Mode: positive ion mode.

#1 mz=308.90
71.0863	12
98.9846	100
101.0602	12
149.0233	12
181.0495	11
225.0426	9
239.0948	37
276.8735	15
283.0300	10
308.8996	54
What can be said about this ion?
By mass alone: 101.0602 C5H9O2+, 71.0863 C5H11+. It comes off at 191 s.

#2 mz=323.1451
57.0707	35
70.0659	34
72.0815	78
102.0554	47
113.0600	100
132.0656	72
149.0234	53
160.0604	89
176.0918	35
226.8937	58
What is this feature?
By mass alone: 113.0600 C6H9O2+, 102.0554 C4H8NO2+, 72.0815 C4H10N+, 70.0659 C4H8N+, 57.0707 C4H9+. Commonly read as 70.0659 (proline immonium), though other structures fit. It comes off at 194 s.

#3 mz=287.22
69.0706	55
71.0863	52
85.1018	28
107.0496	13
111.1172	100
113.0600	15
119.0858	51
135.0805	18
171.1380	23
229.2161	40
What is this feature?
By mass alone: 85.1018 C6H13+, 71.0863 C5H11+, 69.0706 C5H9+. It comes off at 195 s.

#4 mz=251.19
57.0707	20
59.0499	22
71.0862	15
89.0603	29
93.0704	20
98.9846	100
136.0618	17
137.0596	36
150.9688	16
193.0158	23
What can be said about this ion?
By mass alone: 71.0862 C5H11+, 59.0499 C3H7O+, 57.0707 C4H9+. It comes off at 196 s.

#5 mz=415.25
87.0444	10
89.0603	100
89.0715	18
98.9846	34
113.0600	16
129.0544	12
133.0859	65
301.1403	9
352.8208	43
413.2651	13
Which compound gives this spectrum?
By mass alone: 113.0600 C6H9O2+, 89.0715 C3H9N2O+, 89.0603 C4H9O2+, 87.0444 C4H7O2+. Commonly read as 89.0603 (polyethylene glycol unit), though other structures fit. It comes off at 196 s.

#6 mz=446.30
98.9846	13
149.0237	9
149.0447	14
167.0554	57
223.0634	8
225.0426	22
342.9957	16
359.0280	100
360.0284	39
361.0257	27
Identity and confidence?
Likely siloxane background ion. It comes off at 197 s.

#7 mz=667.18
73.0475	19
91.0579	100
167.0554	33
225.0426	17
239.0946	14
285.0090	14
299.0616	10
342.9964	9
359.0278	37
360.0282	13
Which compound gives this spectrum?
Likely siloxane background ion. It comes off at 197 s.

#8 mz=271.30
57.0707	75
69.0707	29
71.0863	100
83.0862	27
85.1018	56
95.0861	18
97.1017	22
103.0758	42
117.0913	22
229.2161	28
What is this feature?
By mass alone: 85.1018 C6H13+, 71.0863 C5H11+, 69.0707 C5H9+. It comes off at 198 s.

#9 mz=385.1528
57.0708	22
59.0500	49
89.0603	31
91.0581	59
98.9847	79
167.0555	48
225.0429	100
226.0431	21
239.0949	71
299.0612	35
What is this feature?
By mass alone: 89.0603 C4H9O2+, 59.0500 C3H7O+. Commonly read as 89.0603 (polyethylene glycol unit), though other structures fit. It comes off at 198 s.

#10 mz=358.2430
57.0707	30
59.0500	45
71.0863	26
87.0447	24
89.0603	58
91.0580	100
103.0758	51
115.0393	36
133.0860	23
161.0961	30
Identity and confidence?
By mass alone: 115.0393 C5H7O3+, 103.0758 C5H11O2+, 89.0603 C4H9O2+, 87.0447 C4H7O2+, 71.0863 C5H11+, 59.0500 C3H7O+. Commonly read as 89.0603 (polyethylene glycol unit), though other structures fit. It comes off at 199 s.

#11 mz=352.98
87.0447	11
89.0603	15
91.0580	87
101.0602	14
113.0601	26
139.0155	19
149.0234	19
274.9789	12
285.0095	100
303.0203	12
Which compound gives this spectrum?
By mass alone: 113.0601 C6H9O2+, 101.0602 C5H9O2+, 89.0603 C4H9O2+, 87.0447 C4H7O2+. It comes off at 200 s.

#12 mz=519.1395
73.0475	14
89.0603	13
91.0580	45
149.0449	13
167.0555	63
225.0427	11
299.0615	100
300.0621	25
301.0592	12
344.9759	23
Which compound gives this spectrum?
Likely siloxane background ion. It comes off at 200 s.

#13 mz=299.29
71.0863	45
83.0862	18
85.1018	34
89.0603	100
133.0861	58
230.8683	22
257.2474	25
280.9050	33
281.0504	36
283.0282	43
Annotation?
By mass alone: 89.0603 C4H9O2+, 85.1018 C6H13+, 83.0862 C6H11+, 71.0863 C5H11+. Commonly read as 89.0603 (polyethylene glycol unit), though other structures fit. It comes off at 201 s.

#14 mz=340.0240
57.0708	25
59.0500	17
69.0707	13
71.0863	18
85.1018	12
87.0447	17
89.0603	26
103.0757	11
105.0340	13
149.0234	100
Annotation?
By mass alone: 103.0757 C5H11O2+, 89.0603 C4H9O2+, 87.0447 C4H7O2+, 85.1018 C6H13+, 71.0863 C5H11+, 69.0707 C5H9+. Commonly read as 89.0603 (polyethylene glycol unit), though other structures fit. It comes off at 201 s.

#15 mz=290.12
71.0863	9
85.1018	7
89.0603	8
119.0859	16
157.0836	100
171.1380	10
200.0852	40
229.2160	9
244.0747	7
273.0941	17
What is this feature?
By mass alone: 119.0859 C9H11+, 89.0603 C4H9O2+, 85.1018 C6H13+, 71.0863 C5H11+. It comes off at 202 s.

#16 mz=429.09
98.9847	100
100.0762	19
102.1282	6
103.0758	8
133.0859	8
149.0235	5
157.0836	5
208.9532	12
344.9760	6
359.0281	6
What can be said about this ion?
By mass alone: 103.0758 C5H11O2+, 102.1282 C6H16N+, 100.0762 C5H10NO+. It comes off at 202 s.

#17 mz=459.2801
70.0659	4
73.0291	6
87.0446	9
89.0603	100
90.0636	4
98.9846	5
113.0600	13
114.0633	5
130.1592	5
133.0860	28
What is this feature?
By mass alone: 130.1592 C8H20N+, 113.0600 C6H9O2+, 89.0603 C4H9O2+, 87.0446 C4H7O2+, 73.0291 C3H5O2+. Commonly read as 89.0603 (polyethylene glycol unit), though other structures fit. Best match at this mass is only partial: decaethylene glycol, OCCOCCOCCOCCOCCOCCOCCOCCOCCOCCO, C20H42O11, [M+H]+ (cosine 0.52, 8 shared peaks). It comes off at 203 s.

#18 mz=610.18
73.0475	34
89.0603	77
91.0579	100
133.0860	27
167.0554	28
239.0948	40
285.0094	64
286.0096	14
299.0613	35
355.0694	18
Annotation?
By mass alone: 89.0603 C4H9O2+. Commonly read as 89.0603 (polyethylene glycol unit), though other structures fit. It comes off at 203 s.

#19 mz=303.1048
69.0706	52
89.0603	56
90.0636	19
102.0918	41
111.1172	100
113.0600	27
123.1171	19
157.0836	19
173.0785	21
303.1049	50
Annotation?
By mass alone: 123.1171 C9H15+, 113.0600 C6H9O2+, 102.0918 C5H12NO+, 89.0603 C4H9O2+, 69.0706 C5H9+. Commonly read as 89.0603 (polyethylene glycol unit), though other structures fit. It comes off at 203 s.

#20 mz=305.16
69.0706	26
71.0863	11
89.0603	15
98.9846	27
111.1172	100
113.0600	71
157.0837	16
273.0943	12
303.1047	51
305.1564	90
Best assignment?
By mass alone: 113.0600 C6H9O2+, 111.1172 C8H15+, 89.0603 C4H9O2+, 71.0863 C5H11+, 69.0706 C5H9+. Commonly read as 89.0603 (polyethylene glycol unit), though other structures fit. It comes off at 203 s.

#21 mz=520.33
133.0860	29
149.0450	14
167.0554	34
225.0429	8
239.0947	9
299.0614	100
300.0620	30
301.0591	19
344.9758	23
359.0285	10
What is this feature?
Likely siloxane background ion. It comes off at 204 s.

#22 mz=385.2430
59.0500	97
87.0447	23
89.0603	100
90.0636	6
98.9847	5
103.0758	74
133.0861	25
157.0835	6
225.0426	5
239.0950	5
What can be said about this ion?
By mass alone: 103.0758 C5H11O2+, 89.0603 C4H9O2+, 87.0447 C4H7O2+, 59.0500 C3H7O+. Commonly read as 89.0603 (polyethylene glycol unit), though other structures fit. It comes off at 204 s.

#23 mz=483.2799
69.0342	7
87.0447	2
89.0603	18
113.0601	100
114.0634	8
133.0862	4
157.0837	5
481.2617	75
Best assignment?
By mass alone: 113.0601 C6H9O2+, 89.0603 C4H9O2+, 69.0342 C4H5O+. Commonly read as 89.0603 (polyethylene glycol unit), though other structures fit. It comes off at 205 s.

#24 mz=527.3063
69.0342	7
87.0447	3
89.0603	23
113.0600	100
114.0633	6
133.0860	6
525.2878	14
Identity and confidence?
By mass alone: 113.0600 C6H9O2+, 89.0603 C4H9O2+, 69.0342 C4H5O+. Commonly read as 89.0603 (polyethylene glycol unit), though other structures fit. It comes off at 206 s.

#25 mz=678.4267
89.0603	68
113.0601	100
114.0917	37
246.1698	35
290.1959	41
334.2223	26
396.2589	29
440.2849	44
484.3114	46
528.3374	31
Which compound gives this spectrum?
By mass alone: 114.0917 C6H12NO+, 113.0601 C6H9O2+, 89.0603 C4H9O2+. Commonly read as 89.0603 (polyethylene glycol unit), though other structures fit. It comes off at 207 s.

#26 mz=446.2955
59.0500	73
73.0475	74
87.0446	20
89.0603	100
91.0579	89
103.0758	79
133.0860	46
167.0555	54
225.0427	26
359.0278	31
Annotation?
By mass alone: 103.0758 C5H11O2+, 89.0603 C4H9O2+, 87.0446 C4H7O2+, 59.0500 C3H7O+. Commonly read as 89.0603 (polyethylene glycol unit), though other structures fit. It comes off at 208 s.

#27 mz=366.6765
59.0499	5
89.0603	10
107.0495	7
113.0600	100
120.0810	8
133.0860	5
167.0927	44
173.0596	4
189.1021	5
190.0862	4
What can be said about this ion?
By mass alone: 120.0810 C8H10N+, 113.0600 C6H9O2+, 107.0495 C7H7O+, 89.0603 C4H9O2+. It comes off at 208 s.

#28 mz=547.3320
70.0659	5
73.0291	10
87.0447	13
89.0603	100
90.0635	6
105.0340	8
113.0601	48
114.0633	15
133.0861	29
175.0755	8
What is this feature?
By mass alone: 113.0601 C6H9O2+, 89.0603 C4H9O2+, 87.0447 C4H7O2+, 73.0291 C3H5O2+, 70.0659 C4H8N+. Commonly read as 89.0603 (polyethylene glycol unit), though other structures fit. It comes off at 209 s.

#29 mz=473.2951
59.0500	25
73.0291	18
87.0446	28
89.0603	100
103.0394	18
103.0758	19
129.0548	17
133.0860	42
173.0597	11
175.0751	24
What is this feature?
By mass alone: 129.0548 C6H9O3+, 103.0758 C5H11O2+, 103.0394 C4H7O3+, 89.0603 C4H9O2+, 87.0446 C4H7O2+, 73.0291 C3H5O2+, 59.0500 C3H7O+. Commonly read as 89.0603 (polyethylene glycol unit), though other structures fit. It comes off at 209 s.

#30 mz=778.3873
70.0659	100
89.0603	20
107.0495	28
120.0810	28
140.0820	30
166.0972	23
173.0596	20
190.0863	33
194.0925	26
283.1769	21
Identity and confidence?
By mass alone: 140.0820 C6H10N3O+, 120.0810 C8H10N+, 107.0495 C7H7O+, 89.0603 C4H9O2+, 70.0659 C4H8N+. Commonly read as 120.0810 (phenylalanine immonium), 89.0603 (polyethylene glycol unit), 70.0659 (proline immonium), though other structures fit. It comes off at 209 s.

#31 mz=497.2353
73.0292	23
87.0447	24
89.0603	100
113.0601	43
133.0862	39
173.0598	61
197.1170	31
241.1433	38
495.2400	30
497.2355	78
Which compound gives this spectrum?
By mass alone: 113.0601 C6H9O2+, 89.0603 C4H9O2+, 87.0447 C4H7O2+, 73.0292 C3H5O2+. Commonly read as 89.0603 (polyethylene glycol unit), though other structures fit. It comes off at 209 s.

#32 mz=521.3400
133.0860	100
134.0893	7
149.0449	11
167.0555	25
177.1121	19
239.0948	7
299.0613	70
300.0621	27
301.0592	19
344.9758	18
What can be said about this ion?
Likely siloxane background ion. It comes off at 210 s.

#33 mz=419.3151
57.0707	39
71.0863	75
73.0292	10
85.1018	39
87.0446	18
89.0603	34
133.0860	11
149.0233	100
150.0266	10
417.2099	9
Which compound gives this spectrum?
By mass alone: 89.0603 C4H9O2+, 87.0446 C4H7O2+, 85.1018 C6H13+, 73.0292 C3H5O2+, 71.0863 C5H11+. Commonly read as 89.0603 (polyethylene glycol unit), though other structures fit. It comes off at 211 s.

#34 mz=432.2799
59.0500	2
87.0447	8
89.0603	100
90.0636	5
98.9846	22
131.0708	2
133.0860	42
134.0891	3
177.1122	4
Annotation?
By mass alone: 89.0603 C4H9O2+, 87.0447 C4H7O2+. Commonly read as 89.0603 (polyethylene glycol unit), though other structures fit. It comes off at 211 s.

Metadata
Sample origin: Theonella swinhoei
Instrument: Q Exactive
Strain: yellow chemotype
Material: whole sponge
Study: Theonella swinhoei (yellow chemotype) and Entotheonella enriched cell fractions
